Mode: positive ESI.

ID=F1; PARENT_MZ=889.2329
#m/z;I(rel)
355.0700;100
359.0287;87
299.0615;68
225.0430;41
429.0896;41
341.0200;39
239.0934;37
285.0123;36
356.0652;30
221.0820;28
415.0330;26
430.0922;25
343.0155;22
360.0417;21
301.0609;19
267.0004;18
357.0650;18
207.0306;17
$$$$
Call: Reads as siloxane background ion. Observed at 10.0 min.

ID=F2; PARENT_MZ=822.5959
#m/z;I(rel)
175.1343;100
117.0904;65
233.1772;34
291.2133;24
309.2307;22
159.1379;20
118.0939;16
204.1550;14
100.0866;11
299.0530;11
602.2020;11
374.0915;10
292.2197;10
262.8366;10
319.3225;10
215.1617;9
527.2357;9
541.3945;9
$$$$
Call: Tentative composition C47H85NO8P+. The call may need more than this one scan. Observed at 9.1 min.

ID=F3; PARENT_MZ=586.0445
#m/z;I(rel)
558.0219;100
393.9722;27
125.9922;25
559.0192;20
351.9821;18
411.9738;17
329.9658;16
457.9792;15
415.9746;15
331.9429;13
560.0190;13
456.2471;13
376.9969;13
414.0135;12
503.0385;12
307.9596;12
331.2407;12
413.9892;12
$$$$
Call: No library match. Candidate ion formulas, none certain: C15H23N3NaO16P2+ 0.09. Observed at 13.0 min.

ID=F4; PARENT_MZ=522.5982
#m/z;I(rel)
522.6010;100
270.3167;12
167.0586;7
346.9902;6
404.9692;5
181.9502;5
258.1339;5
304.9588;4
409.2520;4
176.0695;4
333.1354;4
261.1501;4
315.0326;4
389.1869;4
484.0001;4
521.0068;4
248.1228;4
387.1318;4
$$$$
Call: Tentative composition C36H76N+. Observed at 11.7 min.

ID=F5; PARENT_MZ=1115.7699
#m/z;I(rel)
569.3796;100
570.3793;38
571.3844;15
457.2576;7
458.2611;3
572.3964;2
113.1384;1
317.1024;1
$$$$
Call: The ion is C66H108NaO12+. Another ion of the same compound would help confirm this. Much of the strong signal is not assigned to this ion. Observed at 9.9 min.

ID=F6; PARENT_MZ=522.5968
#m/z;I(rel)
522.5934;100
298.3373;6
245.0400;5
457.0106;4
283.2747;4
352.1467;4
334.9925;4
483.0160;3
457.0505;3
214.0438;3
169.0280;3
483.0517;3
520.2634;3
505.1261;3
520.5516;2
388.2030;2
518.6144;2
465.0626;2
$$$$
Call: Tentative composition C36H76N+. Observed at 10.7 min.

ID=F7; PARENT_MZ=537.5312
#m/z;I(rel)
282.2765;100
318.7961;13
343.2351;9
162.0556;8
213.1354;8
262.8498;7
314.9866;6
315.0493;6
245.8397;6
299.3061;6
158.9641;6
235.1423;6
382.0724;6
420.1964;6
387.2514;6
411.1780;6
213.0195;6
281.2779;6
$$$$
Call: Tentatively N-[2-(hexadecanoylamino)ethyl]hexadecanamide, CCCCCCCCCCCCCCCC(=O)NCCNC(=O)CCCCCCCCCCCCCCC or a related isomer (C34H68N2O2, [M+H]+). A better scan would help confirm this. Observed at 11.0 min.
Structure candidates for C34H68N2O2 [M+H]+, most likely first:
  N-[2-(hexadecanoylamino)ethyl]hexadecanamide, CCCCCCCCCCCCCCCC(=O)NCCNC(=O)CCCCCCCCCCCCCCC, p=0.59
  other, p=0.41

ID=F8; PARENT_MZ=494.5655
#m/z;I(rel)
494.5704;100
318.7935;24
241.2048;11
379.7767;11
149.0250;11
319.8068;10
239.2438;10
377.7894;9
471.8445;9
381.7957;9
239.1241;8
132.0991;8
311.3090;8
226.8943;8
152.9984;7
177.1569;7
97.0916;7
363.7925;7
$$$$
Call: Tentative composition C34H72N+. The call may need more than this one scan. Observed at 9.5 min.

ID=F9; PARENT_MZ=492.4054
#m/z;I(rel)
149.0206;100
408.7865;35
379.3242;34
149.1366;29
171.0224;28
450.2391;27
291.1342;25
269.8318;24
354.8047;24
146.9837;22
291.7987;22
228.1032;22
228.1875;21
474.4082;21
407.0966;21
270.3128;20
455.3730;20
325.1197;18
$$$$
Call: Tentative composition C30H54NO4+. Much of the strong signal is not assigned to this ion. Observed at 9.2 min.

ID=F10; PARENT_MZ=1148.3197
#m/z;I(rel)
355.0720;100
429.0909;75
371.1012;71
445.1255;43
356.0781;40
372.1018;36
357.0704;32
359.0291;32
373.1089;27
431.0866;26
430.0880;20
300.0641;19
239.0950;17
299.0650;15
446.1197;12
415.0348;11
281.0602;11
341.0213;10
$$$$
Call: Reads as siloxane background ion. Observed at 9.0 min.

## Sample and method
MS platform: maXis
Run details: method: reverse phase C18, ESI positive, maXis Q-TOF; run type: blank
Dataset: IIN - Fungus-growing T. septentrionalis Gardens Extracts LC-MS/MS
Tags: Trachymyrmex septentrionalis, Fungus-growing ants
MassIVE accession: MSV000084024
